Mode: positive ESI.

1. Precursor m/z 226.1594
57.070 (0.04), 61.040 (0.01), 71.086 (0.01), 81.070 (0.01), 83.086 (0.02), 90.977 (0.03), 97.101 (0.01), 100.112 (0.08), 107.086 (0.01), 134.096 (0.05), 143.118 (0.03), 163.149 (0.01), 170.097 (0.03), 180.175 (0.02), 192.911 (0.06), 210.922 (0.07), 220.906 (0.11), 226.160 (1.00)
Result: Composition C16H20N+; not identified further. tR 7.7 min.

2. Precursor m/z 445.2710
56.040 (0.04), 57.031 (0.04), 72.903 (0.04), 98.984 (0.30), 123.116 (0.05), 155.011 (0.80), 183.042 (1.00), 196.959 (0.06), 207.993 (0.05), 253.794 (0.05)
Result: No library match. Candidate ion formulas, none certain: C23H42O6P+, score 0.42. tR 8.0 min.

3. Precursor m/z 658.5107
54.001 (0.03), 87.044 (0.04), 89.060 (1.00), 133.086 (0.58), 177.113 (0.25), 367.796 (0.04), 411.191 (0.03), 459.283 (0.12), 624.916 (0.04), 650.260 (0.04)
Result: Ion C33H72NO11+, likely [M+NH4]+ of C33H68O11; structure open. tR 7.9 min.
Candidates for C33H68O11 [M+NH4]+, with the chance of each: C13-Alcohol-10-ethoxylate, CCCCCCCCCCCCCOCCOCCOCCOCCOCCOCCOCCOCCOCCOCCO 0.23; CCCCCCCCCCCC(C)OCCOCCOCCOCCOCCOCCOCCOCCOCCOCCO 0.20; CC(C)CCCCCCCCCCOCCOCCOCCOCCOCCOCCOCCOCCOCCOCCO 0.05; something else 0.52
Peak assignments: 87.044 C4H7O2+; 89.060 C4H9O2+; 133.086 C6H13O3+; 177.113 C8H17O4+

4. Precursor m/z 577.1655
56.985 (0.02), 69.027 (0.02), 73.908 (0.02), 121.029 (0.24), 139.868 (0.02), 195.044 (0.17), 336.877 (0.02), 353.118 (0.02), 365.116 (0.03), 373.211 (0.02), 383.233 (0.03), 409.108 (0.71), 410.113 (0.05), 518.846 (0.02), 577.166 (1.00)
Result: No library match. Candidate ion formulas, none certain: C25H34N2NaO8S2+, score 0.09. tR 8.0 min.

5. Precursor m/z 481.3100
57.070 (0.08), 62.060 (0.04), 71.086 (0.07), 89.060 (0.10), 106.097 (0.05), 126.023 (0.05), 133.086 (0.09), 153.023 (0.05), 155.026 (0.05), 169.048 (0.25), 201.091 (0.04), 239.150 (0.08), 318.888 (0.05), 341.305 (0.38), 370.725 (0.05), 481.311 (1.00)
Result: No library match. Formula: undetermined. Small ions: 89.060 C4H9O2+, 71.086 C5H11+, 62.060 C2H8NO+, 57.070 C4H9+. Often a marker: 89.060 (polyethylene glycol unit); isomers are possible. tR 8.2 min.

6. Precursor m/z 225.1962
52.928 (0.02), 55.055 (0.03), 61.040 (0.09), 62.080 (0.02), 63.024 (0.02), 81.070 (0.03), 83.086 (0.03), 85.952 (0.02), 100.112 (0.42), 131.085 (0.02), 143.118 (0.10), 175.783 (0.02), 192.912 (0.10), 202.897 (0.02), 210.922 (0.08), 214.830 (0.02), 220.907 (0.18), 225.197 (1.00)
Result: Likely Dicyclohexylurea, O=C(NC1CCCCC1)NC1CCCCC1 or a close isomer (C13H24N2O, [M+H]+). tR 7.9 min.
Candidates for C13H24N2O [M+H]+, with the chance of each: Dicyclohexylurea, O=C(NC1CCCCC1)NC1CCCCC1 0.43; something else 0.57
Peak assignments: 55.055 C4H7+; 63.024 C5H3+; 81.070 C6H9+; 83.086 C6H11+; 100.112 C6H14N+; 143.118 C7H15N2O+ (C6H10 lost); 225.197 C13H25N2O+ precursor

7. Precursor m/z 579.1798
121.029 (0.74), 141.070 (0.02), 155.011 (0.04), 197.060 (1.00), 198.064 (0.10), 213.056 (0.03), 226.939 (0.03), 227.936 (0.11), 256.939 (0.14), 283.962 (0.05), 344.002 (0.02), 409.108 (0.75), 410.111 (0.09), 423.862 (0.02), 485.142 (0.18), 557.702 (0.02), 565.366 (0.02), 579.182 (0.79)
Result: Best ion formula, uncertain: C38H27O6+. tR 7.9 min.
Peak assignments: 121.029 C7H5O2+; 197.060 C13H9O2+; 409.108 C26H17O5+; 579.182 C38H27O6+ precursor

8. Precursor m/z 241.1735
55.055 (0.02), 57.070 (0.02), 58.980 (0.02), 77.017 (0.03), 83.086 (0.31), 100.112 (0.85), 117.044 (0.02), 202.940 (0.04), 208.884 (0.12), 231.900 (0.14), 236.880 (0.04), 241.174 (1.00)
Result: Tentatively N,N'-Dicyclohexylthiourea, S=C(NC1CCCCC1)NC1CCCCC1 (C13H24N2S, [M+H]+). Class: Thioureas. tR 7.9 min.
Candidates for C13H24N2S [M+H]+, with the chance of each: N,N'-Dicyclohexylthiourea, S=C(NC1CCCCC1)NC1CCCCC1 0.63; something else 0.37
Peak assignments: 83.086 C6H11+; 100.112 C6H14N+; 241.174 C13H25N2S+ precursor

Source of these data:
Organism: Mus musculus
MS platform: Q Exactive
Run details: extract: methanol-water (1:1); material: duodenum; method: reverse phase C18, positive ESI, Q Exactive
Project: ABX 3D Mouse Plates 1-16
